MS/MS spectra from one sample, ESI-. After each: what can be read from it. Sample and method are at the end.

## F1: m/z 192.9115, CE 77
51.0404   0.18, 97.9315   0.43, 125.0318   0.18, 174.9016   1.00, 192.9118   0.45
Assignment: Likely inorganic or metal-containing ion. RT = 16.8 min

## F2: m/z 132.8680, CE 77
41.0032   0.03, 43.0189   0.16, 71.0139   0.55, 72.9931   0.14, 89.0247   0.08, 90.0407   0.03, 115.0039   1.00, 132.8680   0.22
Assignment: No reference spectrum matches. No formula scored well. The spectrum may be mixed. RT = 16.8 min

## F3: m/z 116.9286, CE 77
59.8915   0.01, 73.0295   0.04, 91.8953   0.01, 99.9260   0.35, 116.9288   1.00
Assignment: Likely inorganic or metal-containing ion. RT = 16.8 min

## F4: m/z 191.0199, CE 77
85.0296   0.34 [C4H5O2-], 85.9382   0.30, 87.0091   0.50 [C3H3O3-], 111.0091   1.00 [C5H3O3- loss of CH4O4]
Assignment: Tentatively Citric acid, O=C(O)CC(O)(CC(=O)O)C(=O)O or a related isomer (C6H8O7, [M-H]-). RT = 16.8 min.
Chance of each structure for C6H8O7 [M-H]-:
  0.48 Citric acid, O=C(O)CC(O)(CC(=O)O)C(=O)O
  0.11 2-(dioxiran-3-ylmethyl)-2-hydroxybutanedioic acid, O=C(O)CC(O)(CC1OO1)C(=O)O
  0.03 Glucaro-1,4-lactone, O=C1OC(C(O)C(=O)O)C(O)C1O
  0.38 not listed

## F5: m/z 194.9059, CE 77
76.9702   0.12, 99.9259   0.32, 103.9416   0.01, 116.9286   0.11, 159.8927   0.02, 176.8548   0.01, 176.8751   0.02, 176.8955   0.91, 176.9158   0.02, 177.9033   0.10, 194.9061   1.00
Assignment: Likely inorganic or metal-containing ion. RT = 16.8 min

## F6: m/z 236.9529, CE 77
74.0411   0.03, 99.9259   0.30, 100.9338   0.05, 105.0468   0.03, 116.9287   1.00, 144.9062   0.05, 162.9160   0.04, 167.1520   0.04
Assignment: Likely inorganic or metal-containing ion. This scan alone may not settle the call. RT = 16.8 min

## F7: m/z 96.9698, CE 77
53.9157   0.08, 78.9593   1.00 [CClO2- loss of H2O], 83.9091   0.08, 96.9699   0.35 [precursor]
Assignment: Best ion formula, uncertain: CH2ClO3-. RT = 16.8 min.
Chance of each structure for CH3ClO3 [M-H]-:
  0.37 chloromethanetriol, OC(O)(O)Cl
  0.63 not listed

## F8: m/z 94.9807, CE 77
66.0041   0.06, 76.9701   1.00 [CHO2S- loss of H2O], 94.9807   0.40 [precursor]
Assignment: Composition CH3O3S-; not identified further. This scan alone may not settle the call. RT = 16.8 min.
Chance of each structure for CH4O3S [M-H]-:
  0.11 C=S(=O)(O)O
  0.06 Methanesulfonic acid, CS(=O)(=O)O
  0.03 hydroxymethanesulfinic acid, O=S(O)CO
  0.80 not listed

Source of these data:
Sample origin: Escherichia coli
Acquired on: Thermo Orbitrap Exploris 240
Preparation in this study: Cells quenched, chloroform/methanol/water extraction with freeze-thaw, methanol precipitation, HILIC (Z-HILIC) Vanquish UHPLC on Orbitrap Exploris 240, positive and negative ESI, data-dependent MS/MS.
Time: 4 h
Material: bacterial cell pellet
Strain: clinical isolate
Dose: 4x MIC
Data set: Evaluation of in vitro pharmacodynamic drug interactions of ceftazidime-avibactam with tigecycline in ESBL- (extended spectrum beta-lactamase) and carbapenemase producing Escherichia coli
